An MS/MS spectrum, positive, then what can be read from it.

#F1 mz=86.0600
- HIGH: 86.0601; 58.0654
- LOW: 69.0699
Likely formula C4H7NO ([M+H]+, ion C4H8NO+). (p = 0.86) The spectrum may be mixed. It comes off at 1634 s. CE 53.
Annotated peaks: 86.0601 C4H8NO+ (precursor) | 58.0654 C3H8N+ (loss of CO)
Ranked candidates for C4H7NO [M+H]+: 2-Pyrrolidinone, OC1=NCCC1: 0.06 | 1-(aziridin-1-yl)ethanone, CC(=O)N1CC1: 0.05 | Methacrylamide, C=C(C)C(N)=O: 0.04 | other: 0.85

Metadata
Instrument: Thermo Q Exactive Orbitrap
Study design: Tests whether hypothalamic signalling changes the gut environment. Male mice received intracerebroventricular leptin or saline, and duodenal content was profiled by metabolomics four hours later.
This injection: run type: pooled QC; sample source: Quality Control; treatment group: Quality Control; material: Duodenum; chromatography: HILIC; Merck SeQuant ZIC-HILIC (150 x 2.1 mm, 5 µm)
Project: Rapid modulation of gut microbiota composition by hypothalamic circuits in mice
